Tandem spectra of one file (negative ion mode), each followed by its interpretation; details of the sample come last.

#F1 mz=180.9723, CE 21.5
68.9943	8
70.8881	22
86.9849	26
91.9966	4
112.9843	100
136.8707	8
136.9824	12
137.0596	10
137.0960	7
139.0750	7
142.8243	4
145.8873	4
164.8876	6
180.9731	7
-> Reads as inorganic or metal-containing ion. (p = 0.80) The spectrum may be mixed. It comes off at 1629 s.

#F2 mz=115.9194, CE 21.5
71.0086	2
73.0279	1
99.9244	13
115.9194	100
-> Reads as inorganic or metal-containing ion. This scan alone may not settle the call. (p = 0.78). It comes off at 1628 s.

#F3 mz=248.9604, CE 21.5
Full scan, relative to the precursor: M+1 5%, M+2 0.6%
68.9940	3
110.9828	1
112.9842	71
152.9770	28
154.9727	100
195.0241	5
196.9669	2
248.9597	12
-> Reads as inorganic or metal-containing ion. (p = 0.80). It comes off at 1629 s.

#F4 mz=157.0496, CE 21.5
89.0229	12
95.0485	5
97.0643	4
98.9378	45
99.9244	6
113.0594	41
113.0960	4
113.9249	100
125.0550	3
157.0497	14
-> Reads as inorganic or metal-containing ion. This scan alone may not settle the call. (p = 0.78) The spectrum may be mixed. It comes off at 1627 s.

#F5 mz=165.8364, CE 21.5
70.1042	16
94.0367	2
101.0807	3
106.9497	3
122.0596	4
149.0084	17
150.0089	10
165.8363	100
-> Reads as inorganic or metal-containing ion. This scan alone may not settle the call. (p = 0.78) The spectrum may be mixed. It comes off at 1626 s.

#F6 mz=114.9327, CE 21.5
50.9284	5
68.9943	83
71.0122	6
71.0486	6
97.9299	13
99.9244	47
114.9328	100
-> Reads as inorganic or metal-containing ion. This scan alone may not settle the call. (p = 0.78) The spectrum may be mixed. It comes off at 1627 s.

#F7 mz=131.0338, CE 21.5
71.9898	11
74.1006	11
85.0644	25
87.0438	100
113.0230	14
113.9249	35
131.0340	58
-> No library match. No confident formula. Losses from the precursor: CO2 to 87.0438. The spectrum may be mixed. It comes off at 1628 s.

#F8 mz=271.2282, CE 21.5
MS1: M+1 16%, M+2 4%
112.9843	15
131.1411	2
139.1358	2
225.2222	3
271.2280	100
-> Best ion formula, uncertain: C16H31O3-. It comes off at 1628 s.

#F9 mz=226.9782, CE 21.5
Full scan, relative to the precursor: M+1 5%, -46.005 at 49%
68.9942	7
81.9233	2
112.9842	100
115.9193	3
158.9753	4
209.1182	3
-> Reads as inorganic or metal-containing ion. This scan alone may not settle the call. (p = 0.78). It comes off at 1629 s.

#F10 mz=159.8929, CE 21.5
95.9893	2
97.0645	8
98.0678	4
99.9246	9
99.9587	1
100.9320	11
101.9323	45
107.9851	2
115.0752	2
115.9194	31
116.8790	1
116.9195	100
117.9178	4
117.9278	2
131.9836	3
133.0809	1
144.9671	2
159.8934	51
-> Reads as inorganic or metal-containing ion. (p = 0.80) The spectrum may be mixed. It comes off at 1627 s.

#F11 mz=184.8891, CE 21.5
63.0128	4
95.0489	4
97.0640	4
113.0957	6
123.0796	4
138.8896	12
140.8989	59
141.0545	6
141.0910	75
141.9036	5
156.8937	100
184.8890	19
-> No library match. No confident formula. Losses from the precursor: CO to 156.8937, CO2 to 140.8989. The spectrum may be mixed. It comes off at 1627 s.

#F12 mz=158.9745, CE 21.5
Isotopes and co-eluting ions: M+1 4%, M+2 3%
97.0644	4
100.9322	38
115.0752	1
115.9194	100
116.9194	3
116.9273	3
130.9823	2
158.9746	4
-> Reads as inorganic or metal-containing ion. (p = 0.80). It comes off at 1628 s.

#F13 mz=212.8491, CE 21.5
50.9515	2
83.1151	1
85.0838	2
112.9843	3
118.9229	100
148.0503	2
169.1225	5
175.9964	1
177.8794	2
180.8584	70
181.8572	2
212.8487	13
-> Reads as inorganic or metal-containing ion. (p = 0.80) The spectrum may be mixed. It comes off at 1628 s.

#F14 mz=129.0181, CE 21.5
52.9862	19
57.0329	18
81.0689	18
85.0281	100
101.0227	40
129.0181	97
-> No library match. No confident formula. Losses from the precursor: CO to 101.0227, CO2 to 85.0281. The spectrum may be mixed. It comes off at 1628 s.

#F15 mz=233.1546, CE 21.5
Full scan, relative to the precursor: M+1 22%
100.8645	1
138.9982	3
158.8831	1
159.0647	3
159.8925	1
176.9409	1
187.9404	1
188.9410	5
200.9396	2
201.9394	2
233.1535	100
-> Best ion formula, uncertain: C15H21O2-. Another ion of the same compound would help confirm this. It comes off at 1626 s.

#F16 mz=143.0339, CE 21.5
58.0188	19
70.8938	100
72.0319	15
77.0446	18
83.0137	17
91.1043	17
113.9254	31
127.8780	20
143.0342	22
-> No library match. No confident formula. The spectrum may be mixed. It comes off at 1629 s.

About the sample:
Organism: Solanum lycopersicum
Mass spectrometer: Thermo Q Exactive Plus Orbitrap
Study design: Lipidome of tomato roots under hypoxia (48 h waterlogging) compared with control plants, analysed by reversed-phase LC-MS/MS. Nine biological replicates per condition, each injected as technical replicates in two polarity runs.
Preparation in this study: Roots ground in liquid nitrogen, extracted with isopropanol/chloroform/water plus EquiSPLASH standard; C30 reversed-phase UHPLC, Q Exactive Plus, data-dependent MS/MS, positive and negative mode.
Sample: strain: Moneymaker; extract: isopropanol/chloroform/methanol lipid extraction; method: C30 reversed phase, negative mode; treatment: hypoxia (48 h waterlogging); material: roots
Data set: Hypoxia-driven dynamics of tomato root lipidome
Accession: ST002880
